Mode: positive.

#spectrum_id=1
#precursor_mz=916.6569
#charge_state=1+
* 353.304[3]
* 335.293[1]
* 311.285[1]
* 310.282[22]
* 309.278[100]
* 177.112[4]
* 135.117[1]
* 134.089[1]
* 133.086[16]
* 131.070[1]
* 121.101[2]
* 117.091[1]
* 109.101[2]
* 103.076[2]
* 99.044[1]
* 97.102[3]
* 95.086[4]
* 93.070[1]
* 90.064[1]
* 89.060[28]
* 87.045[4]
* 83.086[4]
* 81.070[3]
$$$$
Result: Likely CCCCCCCCC=CCCCCCCCC(=O)OCCOCCOCCOCCOCCOCCOCCOCCOCCOCCOCCOCCOCCOCCO or a close isomer (C46H90O16, [M+NH4]+). RT = 8.0 min.
Possible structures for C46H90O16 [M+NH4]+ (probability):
  CCCCCCCCC=CCCCCCCCC(=O)OCCOCCOCCOCCOCCOCCOCCOCCOCCOCCOCCOCCOCCOCCO, p=0.74
  other, p=0.26
Fragment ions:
  87.045 C4H7O2+
  89.060 C4H9O2+
  177.112 C8H17O4+
  309.278 C20H37O2+

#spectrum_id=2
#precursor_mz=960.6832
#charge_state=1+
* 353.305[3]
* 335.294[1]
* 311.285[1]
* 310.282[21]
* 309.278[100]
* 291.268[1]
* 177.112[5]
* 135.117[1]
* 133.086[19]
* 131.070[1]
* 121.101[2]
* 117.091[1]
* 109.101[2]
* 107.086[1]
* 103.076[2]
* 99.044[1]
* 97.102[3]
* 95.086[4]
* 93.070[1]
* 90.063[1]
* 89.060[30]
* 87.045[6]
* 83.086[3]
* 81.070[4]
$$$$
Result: Low-mass fragments fit 89.060 C4H9O2+, 87.045 C4H7O2+. Possible markers: 89.060 (polyethylene glycol unit). No confident formula. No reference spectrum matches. RT = 8.0 min

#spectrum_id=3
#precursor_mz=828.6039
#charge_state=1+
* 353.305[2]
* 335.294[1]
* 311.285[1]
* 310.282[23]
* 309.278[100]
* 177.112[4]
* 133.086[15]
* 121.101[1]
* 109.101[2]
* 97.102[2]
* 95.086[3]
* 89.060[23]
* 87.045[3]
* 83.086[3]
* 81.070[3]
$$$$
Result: [M+NH4]+ of C42H82O14; a weak lead is CCCCCCCCC=CCCCCCCCC(=O)OCCOCCOCCOCCOCCOCCOCCOCCOCCOCCOCCOCCO or something close to it. RT = 8.1 min.
Possible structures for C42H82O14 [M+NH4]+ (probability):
  CCCCCCCCC=CCCCCCCCC(=O)OCCOCCOCCOCCOCCOCCOCCOCCOCCOCCOCCOCCO, p=0.69
  other, p=0.31
Fragment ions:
  89.060 C4H9O2+
  309.278 C20H37O2+

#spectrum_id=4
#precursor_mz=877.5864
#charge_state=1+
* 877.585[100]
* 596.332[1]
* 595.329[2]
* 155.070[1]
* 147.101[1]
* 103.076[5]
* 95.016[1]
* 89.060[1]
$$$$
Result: Likely formula C44H86O15 ([M+Na]+, ion C44H86NaO15+). Another ion of the same compound would help confirm this. RT = 8.0 min.
Fragment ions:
  89.060 C4H9O2+
  103.076 C5H11O2+
  147.101 C7H15O3+
  595.329 C26H52NaO13+
  877.585 C44H86NaO15+ (precursor)

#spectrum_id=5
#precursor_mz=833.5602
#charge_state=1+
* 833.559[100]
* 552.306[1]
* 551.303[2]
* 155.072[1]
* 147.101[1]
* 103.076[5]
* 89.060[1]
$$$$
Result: [M+Na]+ of C42H82O14; a weak lead is CCCCCCCCC=CCCCCCCCC(=O)OCCOCCOCCOCCOCCOCCOCCOCCOCCOCCOCCOCCO or something close to it. Another ion of the same compound would help confirm this. RT = 8.1 min.
Fragment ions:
  89.060 C4H9O2+
  103.076 C5H11O2+
  147.101 C7H15O3+
  551.303 C24H48NaO12+
  833.559 C42H82NaO14+ (precursor)

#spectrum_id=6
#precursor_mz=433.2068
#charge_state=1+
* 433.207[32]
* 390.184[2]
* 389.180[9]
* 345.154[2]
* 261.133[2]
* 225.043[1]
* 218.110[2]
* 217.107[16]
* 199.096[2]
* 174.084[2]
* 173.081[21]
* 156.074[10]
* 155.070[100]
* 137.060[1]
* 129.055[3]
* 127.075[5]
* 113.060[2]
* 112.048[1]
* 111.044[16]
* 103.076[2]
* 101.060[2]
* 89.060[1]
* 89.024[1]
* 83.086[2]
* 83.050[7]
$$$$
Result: [M+H]+ of C20H32O10; best candidate, uncertain: 1,4,7,14,17,20-hexaoxacyclohexacosane-8,13,21,26-tetrone, O=C1CCCCC(=O)OCCOCCOC(=O)CCCCC(=O)OCCOCCO1. RT = 8.0 min.
Possible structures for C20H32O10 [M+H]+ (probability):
  1,4,7,14,17,20-hexaoxacyclohexacosane-8,13,21,26-tetrone, O=C1CCCCC(=O)OCCOCCOC(=O)CCCCC(=O)OCCOCCO1, p=0.67
  other, p=0.33
Fragment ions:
  83.050 C5H7O+
  111.044 C6H7O2+
  127.075 C7H11O2+
  217.107 C10H17O5+
  389.180 C18H29O9+ (loss of C2H4O)
  433.207 C20H33O10+ (precursor)

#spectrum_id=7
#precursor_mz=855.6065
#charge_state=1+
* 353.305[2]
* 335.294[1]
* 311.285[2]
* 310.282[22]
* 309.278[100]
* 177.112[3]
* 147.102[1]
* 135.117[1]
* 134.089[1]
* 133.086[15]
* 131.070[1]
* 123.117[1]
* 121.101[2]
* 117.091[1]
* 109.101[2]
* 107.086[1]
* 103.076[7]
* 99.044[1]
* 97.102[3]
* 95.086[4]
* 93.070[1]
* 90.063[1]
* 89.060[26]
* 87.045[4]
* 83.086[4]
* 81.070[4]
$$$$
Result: Best ion formula, uncertain: C44H87O15+. RT = 8.0 min.
Possible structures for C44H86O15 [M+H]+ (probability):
  CCCCCCCCC=CCCCCCCCC(=O)OCCOCCOCCOCCOCCOCCOCCOCCOCCOCCOCCOCCOCCO (in silico), p=0.19
  other, p=0.81
Fragment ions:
  87.045 C4H7O2+
  89.060 C4H9O2+
  95.086 C7H11+
  103.076 C5H11O2+
  309.278 C20H37O2+

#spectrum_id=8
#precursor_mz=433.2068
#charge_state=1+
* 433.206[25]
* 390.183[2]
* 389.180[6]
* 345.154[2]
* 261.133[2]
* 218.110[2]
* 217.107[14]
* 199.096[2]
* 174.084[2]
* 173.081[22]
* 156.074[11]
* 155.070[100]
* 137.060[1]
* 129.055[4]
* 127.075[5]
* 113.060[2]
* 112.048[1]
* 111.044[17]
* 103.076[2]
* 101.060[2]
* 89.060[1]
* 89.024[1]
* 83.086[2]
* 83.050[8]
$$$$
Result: [M+H]+ of C20H32O10; best candidate, uncertain: 1,4,7,14,17,20-hexaoxacyclohexacosane-8,13,21,26-tetrone, O=C1CCCCC(=O)OCCOCCOC(=O)CCCCC(=O)OCCOCCO1. RT = 8.1 min.
Possible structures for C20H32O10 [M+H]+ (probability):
  1,4,7,14,17,20-hexaoxacyclohexacosane-8,13,21,26-tetrone, O=C1CCCCC(=O)OCCOCCOC(=O)CCCCC(=O)OCCOCCO1, p=0.67
  other, p=0.33
Fragment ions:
  83.050 C5H7O+
  111.044 C6H7O2+
  127.075 C7H11O2+
  217.107 C10H17O5+
  389.180 C18H29O9+ (loss of C2H4O)
  433.206 C20H33O10+ (precursor)

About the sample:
Organism or sample type: Homo sapiens
Instrument: Q Exactive
Study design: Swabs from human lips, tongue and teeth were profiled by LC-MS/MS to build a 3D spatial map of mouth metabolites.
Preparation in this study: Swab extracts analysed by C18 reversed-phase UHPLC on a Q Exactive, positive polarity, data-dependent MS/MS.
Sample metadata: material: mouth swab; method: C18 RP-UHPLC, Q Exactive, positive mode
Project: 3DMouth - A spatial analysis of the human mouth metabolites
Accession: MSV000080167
